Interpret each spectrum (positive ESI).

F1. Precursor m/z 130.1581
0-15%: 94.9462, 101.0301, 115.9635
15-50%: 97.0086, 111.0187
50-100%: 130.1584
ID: Tentative composition C8H20N+. This scan alone may not settle the call. Retention time: 9.3 min.

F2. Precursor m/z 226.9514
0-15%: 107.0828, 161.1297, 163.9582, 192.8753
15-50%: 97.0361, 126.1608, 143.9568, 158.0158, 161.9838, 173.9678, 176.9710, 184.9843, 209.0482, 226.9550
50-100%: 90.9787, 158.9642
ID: Likely salt cluster ion: C3HO4F3Na3+. This scan alone may not settle the call. Retention time: 9.3 min.

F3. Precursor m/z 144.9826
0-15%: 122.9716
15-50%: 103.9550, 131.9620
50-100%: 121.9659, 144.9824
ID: Tentative composition C5H2N2NaS+. This scan alone may not settle the call. Some main peaks are unassigned, so the spectrum may be mixed. Retention time: 9.9 min.

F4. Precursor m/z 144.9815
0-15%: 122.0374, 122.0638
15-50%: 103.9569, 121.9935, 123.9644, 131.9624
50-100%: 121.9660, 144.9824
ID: Reads as inorganic or metal-containing ion. Retention time: 9.5 min.

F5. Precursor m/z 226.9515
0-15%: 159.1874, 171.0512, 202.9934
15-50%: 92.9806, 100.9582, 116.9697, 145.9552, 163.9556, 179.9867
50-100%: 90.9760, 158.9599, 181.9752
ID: Reads as inorganic or metal-containing ion. This scan alone may not settle the call. Retention time: 9.3 min.

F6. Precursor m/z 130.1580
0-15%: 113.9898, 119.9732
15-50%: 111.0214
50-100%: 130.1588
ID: Tentative composition C8H20N+. This scan alone may not settle the call. Retention time: 9.7 min.

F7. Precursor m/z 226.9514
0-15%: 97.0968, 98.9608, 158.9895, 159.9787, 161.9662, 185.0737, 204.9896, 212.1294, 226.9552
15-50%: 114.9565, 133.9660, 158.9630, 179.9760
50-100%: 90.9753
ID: Reads as inorganic or metal-containing ion. Retention time: 9.6 min.

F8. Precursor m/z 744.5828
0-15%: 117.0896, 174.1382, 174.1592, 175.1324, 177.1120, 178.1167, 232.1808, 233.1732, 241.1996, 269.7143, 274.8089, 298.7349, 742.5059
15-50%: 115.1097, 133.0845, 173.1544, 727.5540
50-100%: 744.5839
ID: Neutral losses: NH3 to 727.5540. No confident formula. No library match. Retention time: 8.1 min.

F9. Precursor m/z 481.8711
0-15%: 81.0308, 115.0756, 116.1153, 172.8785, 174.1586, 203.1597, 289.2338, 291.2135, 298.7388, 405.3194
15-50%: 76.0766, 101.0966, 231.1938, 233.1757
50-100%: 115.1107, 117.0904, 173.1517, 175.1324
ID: Fragments with one fitting formula: 174.1586 C8H20N3O+, 76.0766 C3H10NO+. No confident formula. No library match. Retention time: 8.3 min.

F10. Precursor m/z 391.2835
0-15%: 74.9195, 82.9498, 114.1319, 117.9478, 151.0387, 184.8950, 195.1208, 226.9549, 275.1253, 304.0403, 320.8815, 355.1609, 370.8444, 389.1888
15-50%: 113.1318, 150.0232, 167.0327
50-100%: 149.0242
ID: C24H39O4+; most likely C24H38O4 as [M+H]+. No structure assigned. Some main peaks are unassigned, so the spectrum may be mixed. Retention time: 8.7 min.

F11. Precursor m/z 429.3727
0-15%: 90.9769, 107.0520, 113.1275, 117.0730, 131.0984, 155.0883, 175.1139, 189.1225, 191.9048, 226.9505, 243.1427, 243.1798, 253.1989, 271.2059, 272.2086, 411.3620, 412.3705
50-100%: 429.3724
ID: Tentative composition C29H49O2+. Retention time: 8.9 min.

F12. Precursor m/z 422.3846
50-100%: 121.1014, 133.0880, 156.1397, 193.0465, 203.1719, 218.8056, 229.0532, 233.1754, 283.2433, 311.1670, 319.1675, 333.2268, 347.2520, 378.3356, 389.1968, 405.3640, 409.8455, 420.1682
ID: Tentative composition C23H52NO5+. This scan alone may not settle the call. Some main peaks are unassigned, so the spectrum may be mixed. Retention time: 8.0 min.

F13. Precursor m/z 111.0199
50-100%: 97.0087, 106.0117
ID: Tentative composition C2H8O3P+. This scan alone may not settle the call. Retention time: 9.9 min.

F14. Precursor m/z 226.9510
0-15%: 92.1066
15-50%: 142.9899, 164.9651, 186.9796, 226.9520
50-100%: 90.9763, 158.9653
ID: Reads as inorganic or metal-containing ion. Retention time: 9.6 min.

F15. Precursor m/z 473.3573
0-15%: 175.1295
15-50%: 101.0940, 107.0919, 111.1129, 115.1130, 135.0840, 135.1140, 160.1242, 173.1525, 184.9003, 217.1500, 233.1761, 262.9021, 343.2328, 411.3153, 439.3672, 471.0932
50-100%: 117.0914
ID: Neutral losses: H2S to 439.3672. Fragments with one fitting formula: 115.1130 C7H15O+. No confident formula. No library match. Retention time: 8.3 min.

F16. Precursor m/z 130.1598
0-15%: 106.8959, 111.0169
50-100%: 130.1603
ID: Ion formula C8H20N+; adduct and structure open. This scan alone may not settle the call. Retention time: 9.7 min.

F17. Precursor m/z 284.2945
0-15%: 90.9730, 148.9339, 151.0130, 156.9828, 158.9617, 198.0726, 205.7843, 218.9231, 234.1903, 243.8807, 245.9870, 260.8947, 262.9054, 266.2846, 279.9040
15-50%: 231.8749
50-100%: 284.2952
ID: Tentative composition C18H38NO+. Retention time: 8.7 min.

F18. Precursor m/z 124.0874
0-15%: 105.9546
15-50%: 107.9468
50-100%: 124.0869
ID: Tentative composition C6H10N3+. This scan alone may not settle the call. Retention time: 9.7 min.

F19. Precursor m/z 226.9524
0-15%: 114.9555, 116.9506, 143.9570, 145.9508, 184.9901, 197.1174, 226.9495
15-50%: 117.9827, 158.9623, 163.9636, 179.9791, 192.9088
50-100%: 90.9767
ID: Reads as inorganic or metal-containing ion. Retention time: 9.8 min.

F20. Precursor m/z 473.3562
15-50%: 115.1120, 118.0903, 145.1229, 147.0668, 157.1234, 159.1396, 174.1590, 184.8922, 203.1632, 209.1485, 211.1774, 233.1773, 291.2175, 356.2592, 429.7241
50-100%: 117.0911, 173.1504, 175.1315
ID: Fragments with one fitting formula: 174.1590 C8H20N3O+, 157.1234 C9H17O2+. No confident formula. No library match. Retention time: 8.3 min.

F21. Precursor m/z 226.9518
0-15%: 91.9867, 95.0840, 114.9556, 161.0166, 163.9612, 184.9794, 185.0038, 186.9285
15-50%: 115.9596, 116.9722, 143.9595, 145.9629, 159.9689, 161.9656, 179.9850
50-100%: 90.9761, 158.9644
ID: Likely salt cluster ion: C3HO4F3Na3+. This scan alone may not settle the call. Retention time: 9.7 min.

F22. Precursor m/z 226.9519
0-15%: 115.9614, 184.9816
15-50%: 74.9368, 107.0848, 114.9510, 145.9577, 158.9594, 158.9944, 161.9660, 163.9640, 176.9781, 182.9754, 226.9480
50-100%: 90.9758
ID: Reads as inorganic or metal-containing ion. This scan alone may not settle the call. Retention time: 9.2 min.

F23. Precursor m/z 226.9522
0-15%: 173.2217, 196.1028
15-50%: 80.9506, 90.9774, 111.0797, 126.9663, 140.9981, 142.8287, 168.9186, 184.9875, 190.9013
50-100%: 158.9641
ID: Likely salt cluster ion: C3H3O6Na4+. This scan alone may not settle the call. Retention time: 9.4 min.

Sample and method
Organism or sample type: Homo sapiens
Acquired on: maXis
Sample metadata: treatment: personal products resumed; clinical group: healthy; material: skin swab, Arm; method: C18 positive ESI, maXis Q-TOF; time: week 9
Study: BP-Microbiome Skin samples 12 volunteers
